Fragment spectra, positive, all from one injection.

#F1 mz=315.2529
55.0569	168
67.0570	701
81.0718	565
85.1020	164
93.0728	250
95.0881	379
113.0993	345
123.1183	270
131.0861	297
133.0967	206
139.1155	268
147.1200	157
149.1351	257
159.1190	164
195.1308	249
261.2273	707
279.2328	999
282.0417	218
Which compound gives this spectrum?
The ion is C18H35O4+. A better scan would help confirm this. Some main peaks are unassigned, so the spectrum may be mixed. It comes off at 25.7 min.

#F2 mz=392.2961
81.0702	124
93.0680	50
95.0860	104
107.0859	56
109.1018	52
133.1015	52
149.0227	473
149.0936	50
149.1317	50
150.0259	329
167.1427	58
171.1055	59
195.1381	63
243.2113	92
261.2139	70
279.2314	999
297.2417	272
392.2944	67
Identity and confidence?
By mass alone: 133.1015 C10H13+, 109.1018 C8H13+, 107.0859 C8H11+, 95.0860 C7H11+, 81.0702 C6H9+. No confident formula. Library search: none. It comes off at 25.7 min.

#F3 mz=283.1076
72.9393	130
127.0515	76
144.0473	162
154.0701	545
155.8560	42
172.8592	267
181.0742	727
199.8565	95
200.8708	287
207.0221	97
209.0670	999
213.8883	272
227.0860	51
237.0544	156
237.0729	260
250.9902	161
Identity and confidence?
The ion is C16H15N2O3+. A better scan would help confirm this. Some main peaks are unassigned, so the spectrum may be mixed. It comes off at 25.8 min.

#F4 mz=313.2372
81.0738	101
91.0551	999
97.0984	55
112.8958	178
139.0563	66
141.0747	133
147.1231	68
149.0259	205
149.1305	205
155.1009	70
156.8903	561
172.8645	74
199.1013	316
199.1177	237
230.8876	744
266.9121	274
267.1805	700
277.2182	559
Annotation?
Tentative composition C18H33O4+. Some main peaks are unassigned, so the spectrum may be mixed. It comes off at 25.9 min.

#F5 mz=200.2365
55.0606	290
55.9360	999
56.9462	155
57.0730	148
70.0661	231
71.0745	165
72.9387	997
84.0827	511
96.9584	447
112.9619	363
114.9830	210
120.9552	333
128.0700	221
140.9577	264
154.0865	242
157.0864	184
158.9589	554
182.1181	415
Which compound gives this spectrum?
Tentative composition C13H30N+. A better scan would help confirm this. Some main peaks are unassigned, so the spectrum may be mixed. It comes off at 25.9 min.

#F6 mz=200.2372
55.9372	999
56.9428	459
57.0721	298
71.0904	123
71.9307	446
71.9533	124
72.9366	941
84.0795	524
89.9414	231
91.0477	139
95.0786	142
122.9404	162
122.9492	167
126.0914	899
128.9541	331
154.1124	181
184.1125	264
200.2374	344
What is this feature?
Tentative composition C13H30N+. Some main peaks are unassigned, so the spectrum may be mixed. It comes off at 25.9 min.

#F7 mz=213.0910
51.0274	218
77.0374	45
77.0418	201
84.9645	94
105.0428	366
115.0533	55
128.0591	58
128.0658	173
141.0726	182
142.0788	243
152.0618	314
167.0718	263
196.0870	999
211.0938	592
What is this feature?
Tentative composition C14H13O2+. It comes off at 26.0 min.

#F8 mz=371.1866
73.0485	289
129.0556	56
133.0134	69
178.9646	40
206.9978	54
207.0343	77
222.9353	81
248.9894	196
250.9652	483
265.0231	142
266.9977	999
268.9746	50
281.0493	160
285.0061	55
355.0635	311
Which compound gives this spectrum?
Likely siloxane background ion. It comes off at 26.0 min.

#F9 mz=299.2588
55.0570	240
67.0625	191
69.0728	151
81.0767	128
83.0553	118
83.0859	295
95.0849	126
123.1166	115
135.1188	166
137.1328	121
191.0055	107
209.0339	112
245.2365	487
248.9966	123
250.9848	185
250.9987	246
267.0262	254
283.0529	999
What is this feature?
Tentative composition C18H35O3+. Some main peaks are unassigned, so the spectrum may be mixed. It comes off at 26.0 min.

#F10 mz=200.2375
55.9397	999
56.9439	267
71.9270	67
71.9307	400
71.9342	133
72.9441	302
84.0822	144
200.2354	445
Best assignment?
Tentative composition C13H30N+. Some main peaks are unassigned, so the spectrum may be mixed. It comes off at 26.0 min.

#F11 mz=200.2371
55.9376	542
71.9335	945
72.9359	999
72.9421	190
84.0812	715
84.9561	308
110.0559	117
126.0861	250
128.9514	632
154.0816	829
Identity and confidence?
Tentative composition C13H30N+. Some main peaks are unassigned, so the spectrum may be mixed. It comes off at 26.0 min.

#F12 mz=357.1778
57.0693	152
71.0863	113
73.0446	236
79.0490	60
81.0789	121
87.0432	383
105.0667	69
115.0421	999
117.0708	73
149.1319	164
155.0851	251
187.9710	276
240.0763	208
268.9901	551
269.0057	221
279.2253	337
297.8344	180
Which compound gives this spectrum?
By mass alone: 117.0708 C9H9+, 87.0432 C4H7O2+, 71.0863 C5H11+, 57.0693 C4H9+. No confident formula. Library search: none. It comes off at 26.1 min.

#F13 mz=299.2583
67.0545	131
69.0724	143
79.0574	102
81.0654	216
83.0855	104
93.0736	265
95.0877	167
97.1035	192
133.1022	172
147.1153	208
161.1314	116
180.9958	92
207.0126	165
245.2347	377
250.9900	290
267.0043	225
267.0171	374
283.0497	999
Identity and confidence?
Tentative composition C18H35O3+. Some main peaks are unassigned, so the spectrum may be mixed. It comes off at 26.1 min.

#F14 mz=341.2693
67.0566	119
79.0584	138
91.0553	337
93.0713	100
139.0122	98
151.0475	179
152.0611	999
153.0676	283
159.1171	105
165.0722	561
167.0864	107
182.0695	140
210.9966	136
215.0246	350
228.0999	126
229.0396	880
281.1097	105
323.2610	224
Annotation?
Precursor loses H2O to 323.2610. By mass alone: 91.0553 C7H7+. No confident formula. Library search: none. It comes off at 26.3 min.

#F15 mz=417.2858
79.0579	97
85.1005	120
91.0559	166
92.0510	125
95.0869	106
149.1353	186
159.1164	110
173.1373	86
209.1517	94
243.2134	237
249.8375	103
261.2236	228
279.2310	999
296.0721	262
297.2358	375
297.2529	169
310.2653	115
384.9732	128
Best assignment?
By mass alone: 95.0869 C7H11+, 85.1005 C6H13+. No confident formula. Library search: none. It comes off at 26.3 min.

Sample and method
Source given for the study: vinegar
Acquired on: Agilent 5977B,  TripleTOF5600
Material: commercial vinegar
Project: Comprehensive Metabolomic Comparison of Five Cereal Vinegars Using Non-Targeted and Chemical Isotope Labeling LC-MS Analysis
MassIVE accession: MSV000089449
